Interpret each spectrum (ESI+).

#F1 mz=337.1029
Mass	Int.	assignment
321.143	120
321.108	169
320.116	170
306.155	999
288.144	165
288.108	107
204.123	137
181.050	130	C9H9O4+
174.113	193
160.097	1000
146.081	288	C6H12NO3+
144.102	337
142.086	152	C7H12NO2+
138.055	87	C7H8NO2+
130.086	469	C6H12NO2+
128.071	151	C6H10NO2+
126.055	147	C6H8NO2+
121.028	208	C7H5O2+
118.086	160	C5H12NO2+
116.071	106	C5H10NO2+
112.076	128	C6H10NO+
111.044	134	C6H7O2+
110.060	146	C6H8NO+
102.055	89	C4H8NO2+
101.060	105	C5H9O2+
100.076	88	C5H10NO+
99.044	143	C5H7O2+
98.060	237	C5H8NO+
95.049	103	C6H7O+
88.076	222	C4H10NO+
87.044	208	C4H7O2+
86.060	106	C4H8NO+
85.029	150	C4H5O2+
84.045	207	C4H6NO+
83.049	122	C5H7O+
82.065	95	C5H8N+
Interpretation: Tentative composition C15H17N2O7+. Another ion of the same compound would help confirm this. Retention time: 46 s.

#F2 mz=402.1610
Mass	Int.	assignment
402.156	36
385.113	48
367.103	97
349.129	32
349.092	70
339.109	43
321.097	68
303.086	48
275.090	38
191.092	37
191.055	174	C7H11O6+
177.076	102	C7H13O5+
173.045	274	C7H9O5+
169.050	47	C8H9O4+
163.060	129	C6H11O5+
159.065	187	C7H11O4+
159.029	62	C6H7O5+
155.034	1000	C7H7O4+
145.050	208	C6H9O4+
141.055	83	C7H9O3+
141.018	39
131.034	83	C5H7O4+
129.054	32
127.039	295	C6H7O3+
119.034	34
117.055	55	C5H9O3+
113.023	129	C5H5O3+
111.044	97	C6H7O2+
109.028	51	C6H5O2+
99.044	159	C5H7O2+
97.028	190	C5H5O2+
95.013	44	C5H3O2+
91.039	51	C3H7O3+
87.044	170	C4H7O2+
85.029	330	C4H5O2+
81.034	59	C5H5O+
Interpretation: [M+NH4]+ of C14H24O12; a weak lead is COC(=O)C1OC(OC)C(O)C(O)C1OC1OC(CO)C(O)C(O)C1O or something close to it. Retention time: 49 s.

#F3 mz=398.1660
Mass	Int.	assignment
381.124	61
380.142	29
363.108	51
317.105	35
236.114	47	C9H18NO6+
204.087	865	C8H14NO5+
190.108	87	C8H16NO4+
190.071	29
186.076	455	C8H12NO4+
172.061	56	C7H10NO4+
169.050	30
168.066	320	C8H10NO3+
162.113	43	C7H16NO3+
155.034	30
154.050	52	C7H8NO3+
146.081	28
144.066	287	C6H10NO3+
141.055	26
138.055	1000	C7H8NO2+
130.086	67	C6H12NO2+
128.071	36
127.039	89	C6H7O3+
126.055	816	C6H8NO2+
115.039	42	C5H7O3+
111.044	70	C6H7O2+
110.060	38
109.028	45	C6H5O2+
99.044	46	C5H7O2+
98.060	96	C5H8NO+
97.028	147	C5H5O2+
96.045	63	C5H6NO+
87.044	37
85.028	67	C4H5O2+
84.045	227	C4H6NO+
83.049	34
81.034	31
Interpretation: [M+H]+ of C15H27NO11; a weak lead is COC1C(O)C(CO)OC(OC2C(O)C(CO)OC(O)C2NC(C)=O)C1O or something close to it. Class: Organooxygen compounds. Retention time: 55 s.

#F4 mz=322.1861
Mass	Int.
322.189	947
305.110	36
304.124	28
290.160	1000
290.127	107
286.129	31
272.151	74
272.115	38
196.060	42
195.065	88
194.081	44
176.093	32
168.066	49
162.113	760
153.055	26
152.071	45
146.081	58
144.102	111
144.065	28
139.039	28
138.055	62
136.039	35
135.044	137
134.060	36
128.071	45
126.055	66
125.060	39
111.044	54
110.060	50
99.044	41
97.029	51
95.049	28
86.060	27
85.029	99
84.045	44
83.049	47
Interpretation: Neutral losses: CH4O to 290.160. Formula candidates: C14H28NO7+ (83% of fragment height). Assuming C14H28NO7+: main product ions: 290.160 C13H24NO6+, 168.066 C8H10NO3+, 162.113 C7H16NO3+, 152.071 C8H10NO2+, 135.044 C8H7O2+, 111.044 C6H7O2+, 99.044 C5H7O2+, 97.029 C5H5O2+, 85.029 C4H5O2+, 83.049 C5H7O+. Retention time: 68 s.

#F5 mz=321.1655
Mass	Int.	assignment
303.163	233
303.131	170	C13H21NO7+•
289.141	729
271.129	516	C12H19N2O5+ (loss of CH6O2)
261.107	255
254.103	170	C12H16NO5+ (loss of CH9NO2)
253.119	736	C12H17N2O4+ (loss of CH8O3)
235.108	1000	C12H15N2O3+ (loss of CH10O4)
229.120	140
229.081	144
212.091	154
209.093	250	C10H13N2O3+
203.082	223	C11H11N2O2+
195.065	447	C10H11O4+
194.081	604	C10H12NO3+
193.098	756	C10H13N2O2+
177.066	469
176.070	231	C10H10NO2+
168.065	152	C8H10NO3+
167.082	333	C8H11N2O2+
161.072	184	C9H9N2O+
153.055	151	C8H9O3+
152.071	386	C8H10NO2+
142.050	163	C6H8NO3+
138.055	293	C7H8NO2+
135.055	176	C7H7N2O+
135.044	313	C8H7O2+
134.060	193	C8H8NO+
128.071	226	C6H10NO2+
126.055	253	C6H8NO2+
125.071	442	C6H9N2O+
125.060	137	C7H9O2+
111.044	163	C6H7O2+
110.060	199	C6H8NO+
95.049	170	C6H7O+
84.044	197	C4H6NO+
Interpretation: Likely formula C13H24N2O7 ([M+H]+, ion C13H25N2O7+). Retention time: 73 s.

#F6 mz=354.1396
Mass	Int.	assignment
337.168	35
337.138	74
337.102	98
336.149	41
336.107	71
322.150	101
319.155	34
319.123	37
318.100	32
309.110	30
308.117	30
305.087	43	C12H17O9+ (loss of CH7NO)
301.144	30
290.103	31
287.076	40	C12H15O8+ (loss of CH9NO2)
273.149	27
160.097	53	C7H14NO3+
159.029	67	C6H7O5+
147.066	84	C6H11O4+
146.081	45
139.039	25
129.055	95	C6H9O3+
127.039	32
125.060	29
124.076	25
115.039	26
111.044	100	C6H7O2+
110.060	35
101.060	44	C5H9O2+
100.076	136
99.044	45	C5H7O2+
97.028	55	C5H5O2+
87.044	52	C4H7O2+
85.029	248	C4H5O2+
83.049	82	C5H7O+
75.044	1000	C3H7O2+
Interpretation: Likely formula C13H20O10 ([M+NH4]+, ion C13H24NO10+). Retention time: 94 s.

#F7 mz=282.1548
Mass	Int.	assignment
265.145	100
265.118	332
264.161	159
264.121	574
264.084	223
250.107	112
250.071	170
247.133	101
246.110	157
237.124	119
236.129	183
233.066	151
229.070	152
215.091	252	C10H15O5+ (loss of CH9NO2)
215.055	626
197.081	500	C10H13O4+ (loss of CH11NO3)
197.045	1000
183.114	108
176.107	117
169.050	566	C8H9O4+
155.034	119	C7H7O4+
151.076	128	C9H11O2+
141.055	189	C7H9O3+
139.039	126	C7H7O3+
137.060	133	C8H9O2+
127.039	550	C6H7O3+
111.044	156	C6H7O2+
109.065	98	C7H9O+
109.029	103	C6H5O2+
107.086	103	C8H11+
100.076	109
99.044	122	C5H7O2+
97.101	106	C7H13+
97.029	457	C5H5O2+
95.086	109	C7H11+
85.029	114	C4H5O2+
Interpretation: Tentative composition C11H24NO7+. This scan alone may not settle the call. Retention time: 102 s.

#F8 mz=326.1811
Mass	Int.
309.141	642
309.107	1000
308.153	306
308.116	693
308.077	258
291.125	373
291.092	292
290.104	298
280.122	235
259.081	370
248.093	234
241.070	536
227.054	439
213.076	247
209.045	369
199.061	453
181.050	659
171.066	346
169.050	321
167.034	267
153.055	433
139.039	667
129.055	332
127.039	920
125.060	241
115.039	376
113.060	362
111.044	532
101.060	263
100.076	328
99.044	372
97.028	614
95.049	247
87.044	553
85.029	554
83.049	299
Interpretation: Fragments with one fitting formula: 125.060 C7H9O2+, 115.039 C5H7O3+, 113.060 C6H9O2+, 111.044 C6H7O2+, 101.060 C5H9O2+, 100.076 C5H10NO+, 99.044 C5H7O2+, 97.028 C5H5O2+, 95.049 C6H7O+, 87.044 C4H7O2+, 85.029 C4H5O2+, 83.049 C5H7O+. Retention time: 104 s.

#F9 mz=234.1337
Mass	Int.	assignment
217.108	256	C10H17O5+ (loss of NH3)
216.102	90
202.108	743	C9H16NO4+ (loss of CH4O)
199.097	380	C10H15O4+ (loss of H2O + NH3)
188.107	85
185.045	128
184.097	567	C9H14NO3+ (loss of CH6O2)
181.086	307	C10H13O3+ (loss of 2 H2O + NH3)
170.081	271	C8H12NO3+ (loss of C2H8O2)
167.071	101	C9H11O3+ (loss of CH9NO2)
166.087	73	C9H12NO2+ (loss of CH8O3)
160.097	347	C7H14NO3+ (loss of C3H6O2)
157.086	75	C8H13O3+ (loss of C2H7NO2)
152.071	296	C8H10NO2+ (loss of C2H10O3)
143.071	147	C7H11O3+ (loss of C3H9NO2)
142.086	1000	C7H12NO2+ (loss of C3H8O3)
142.050	92
140.071	256	C7H10NO2+ (loss of C3H10O3)
135.081	106	C9H11O+ (loss of CH9NO4)
128.071	439	C6H10NO2+
126.055	104	C6H8NO2+
125.060	431	C7H9O2+
124.076	234	C7H10NO+
114.055	114	C5H8NO2+
113.060	77	C6H9O2+
111.044	344	C6H7O2+
110.060	414	C6H8NO+
100.076	167	C5H10NO+
99.044	425	C5H7O2+
98.060	191	C5H8NO+
97.065	187	C6H9O+
95.049	77	C6H7O+
86.060	70	C4H8NO+
84.045	127	C4H6NO+
83.049	333	C5H7O+
82.065	93	C5H8N+
Interpretation: [M+H]+ of C10H19NO5; a weak lead is N-(4-hydroxy-2,5-dimethoxy-6-methyloxan-3-yl)acetamide, COC1OC(C)C(OC)C(O)C1NC(C)=O or something close to it. Retention time: 107 s.

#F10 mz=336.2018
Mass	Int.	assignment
336.203	581	C15H30NO7+ precursor
319.129	26
318.177	14
318.138	23
318.096	13
304.176	311	C14H26NO6+ (loss of CH4O)
304.140	22
291.133	14
283.081	11
195.065	12
176.128	25
176.092	39
167.070	12
162.113	1000	C7H16NO3+
160.097	72	C7H14NO3+
153.055	13
144.102	108	C7H14NO2+
142.086	13
135.044	17
128.071	25
125.060	15
113.060	10
111.044	23
110.060	36
101.060	22
100.076	12
99.044	49	C5H7O2+
97.029	15
95.049	10
87.044	20
85.029	17
83.049	26
82.065	11
Interpretation: Likely formula C15H29NO7 ([M+H]+, ion C15H30NO7+). Retention time: 114 s.

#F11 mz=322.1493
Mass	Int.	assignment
305.115	271
304.159	182
304.124	256
290.125	539
277.119	157
272.113	763	C12H18NO6+ (loss of CH6O2)
258.094	163
254.103	256	C12H16NO5+ (loss of CH8O3)
212.092	194	C10H14NO4+
196.060	242
195.065	861	C10H11O4+
194.081	170	C10H12NO3+
184.097	340	C9H14NO3+
181.050	165
168.066	289	C8H10NO3+
167.071	208	C9H11O3+
166.086	181	C9H12NO2+
163.039	157	C9H7O3+
160.097	264	C7H14NO3+
153.055	219	C8H9O3+
152.071	230	C8H10NO2+
142.086	256	C7H12NO2+
138.055	460	C7H8NO2+
136.039	177	C7H6NO2+
135.044	1000	C8H7O2+
128.071	393	C6H10NO2+
127.039	151	C6H7O3+
126.055	535	C6H8NO2+
125.060	177	C7H9O2+
111.044	284	C6H7O2+
110.060	264	C6H8NO+
103.039	152	C4H7O3+
95.049	173	C6H7O+
85.029	177	C4H5O2+
84.045	460	C4H6NO+
83.049	283	C5H7O+
Interpretation: Likely formula C13H23NO8 ([M+H]+, ion C13H24NO8+). Retention time: 141 s.

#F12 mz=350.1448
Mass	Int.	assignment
333.141	193	C14H23NO8+•
333.109	174
332.156	266
332.114	226
318.153	154
318.119	477	C13H20NO8+ (loss of CH4O)
315.105	139
297.097	224	C14H17O7+ (loss of 2 H2O + NH3)
286.091	302
276.107	197
258.096	159
251.091	153	C13H15O5+ (loss of CH9NO4)
216.085	165
194.081	334
188.092	175	C8H14NO4+
174.112	157	C8H16NO3+
174.076	1000	C7H12NO4+
170.081	221	C8H12NO3+
156.066	292	C7H10NO3+
153.055	169	C8H9O3+
142.050	584	C6H8NO3+
132.066	498	C5H10NO3+
128.071	258	C6H10NO2+
127.039	277	C6H7O3+
126.055	163	C6H8NO2+
125.060	151	C7H9O2+
111.044	319	C6H7O2+
110.060	180	C6H8NO+
101.060	168	C5H9O2+
100.039	187	C4H6NO2+
99.044	178	C5H7O2+
98.060	146	C5H8NO+
97.029	241	C5H5O2+
95.049	154	C6H7O+
85.029	231	C4H5O2+
83.049	180	C5H7O+
Interpretation: Tentative composition C14H24NO9+. Retention time: 142 s.

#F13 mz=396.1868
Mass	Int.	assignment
379.154	273
379.111	224
378.116	259
361.135	179
361.097	115
332.114	109
218.102	402	C9H16NO5+
204.087	439	C8H14NO5+
200.092	425	C9H14NO4+
188.092	236	C8H14NO4+
186.076	513	C8H12NO4+
182.081	340	C9H12NO3+
170.082	259	C8H12NO3+
168.066	364	C8H10NO3+
158.081	195	C7H12NO3+
152.071	109	C8H10NO2+
144.066	397	C6H10NO3+
141.055	239	C7H9O3+
140.071	241	C7H10NO2+
138.055	1000	C7H8NO2+
128.071	173	C6H10NO2+
127.039	135	C6H7O3+
126.055	971	C6H8NO2+
125.060	107	C7H9O2+
113.060	140	C6H9O2+
111.044	379	C6H7O2+
110.060	113	C6H8NO+
108.045	112	C6H6NO+
99.044	148	C5H7O2+
98.060	234	C5H8NO+
97.029	174	C5H5O2+
96.044	129	C5H6NO+
95.049	107	C6H7O+
85.029	114	C4H5O2+
84.045	268	C4H6NO+
83.049	213	C5H7O+
Interpretation: [M+H]+ of C16H29NO10; a weak lead is COC1OC(C)C(OC2OC(CO)C(O)C(OC)C2NC(C)=O)C(O)C1O or something close to it. Retention time: 146 s.

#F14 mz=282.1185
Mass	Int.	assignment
265.120	17
264.124	35
264.087	15
233.066	39
215.055	12
197.045	1000	C9H9O5+ (loss of CH11NO3)
169.050	225	C8H9O4+
137.023	58	C7H5O3+
127.039	466	C6H7O3+
114.091	23
95.013	25
Interpretation: Likely formula C10H16O8 ([M+NH4]+, ion C10H20NO8+). Retention time: 163 s.

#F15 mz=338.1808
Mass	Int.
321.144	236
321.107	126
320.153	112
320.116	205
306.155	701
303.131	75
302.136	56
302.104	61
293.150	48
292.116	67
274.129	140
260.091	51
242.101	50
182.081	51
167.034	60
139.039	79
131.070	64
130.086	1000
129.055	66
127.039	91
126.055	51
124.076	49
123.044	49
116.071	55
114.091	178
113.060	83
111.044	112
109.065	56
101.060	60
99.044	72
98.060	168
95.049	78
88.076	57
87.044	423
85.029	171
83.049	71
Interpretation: Neutral losses: CH4O to 306.155. Formula candidates: C14H28NO8+ (80% of fragment height). Assuming C14H28NO8+: assigned ions: 306.155 C13H24NO7+, 274.129 C12H20NO6+, 182.081 C9H12NO3+, 167.034 C8H7O4+, 139.039 C7H7O3+, 131.070 C6H11O3+, 129.055 C6H9O3+, 127.039 C6H7O3+, 123.044 C7H7O2+, 113.060 C6H9O2+, 111.044 C6H7O2+, 109.065 C7H9O+, 101.060 C5H9O2+, 99.044 C5H7O2+, 95.049 C6H7O+, 87.044 C4H7O2+, 85.029 C4H5O2+, 83.049 C5H7O+. Retention time: 164 s.

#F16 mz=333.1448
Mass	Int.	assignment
333.145	1000	C17H21N2O5+ precursor
316.108	11
315.133	389	C17H19N2O4+ (loss of H2O)
301.117	80
298.135	10
298.099	13
287.138	28
283.107	110
280.126	13
273.123	23
270.102	11
257.129	14
255.136	11
255.113	54	C15H15N2O2+ (loss of C2H6O3)
242.104	30
241.099	54
229.098	35	C13H13N2O2+
228.089	38
227.119	25
213.102	18	C13H13N2O+
167.071	12
163.075	10
152.071	12
151.075	9
135.081	9
125.060	12
121.065	9
111.044	17	C6H7O2+
110.060	11
109.065	15
105.070	9
99.044	14
98.060	9
95.049	13
94.065	9
83.049	12
Interpretation: Likely formula C17H20N2O5 ([M+H]+, ion C17H21N2O5+). Retention time: 170 s.

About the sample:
Source given for the study: environmental samples
MS platform: Q Exactive
Study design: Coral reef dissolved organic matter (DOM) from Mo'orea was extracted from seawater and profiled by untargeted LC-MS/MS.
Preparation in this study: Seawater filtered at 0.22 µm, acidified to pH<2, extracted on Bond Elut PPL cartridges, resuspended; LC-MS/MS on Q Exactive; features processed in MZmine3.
Setting: coral reef, Mo'orea
Method: Q Exactive LC-MS/MS, PPL extract
Material: seawater DOM (PPL extract)
Project: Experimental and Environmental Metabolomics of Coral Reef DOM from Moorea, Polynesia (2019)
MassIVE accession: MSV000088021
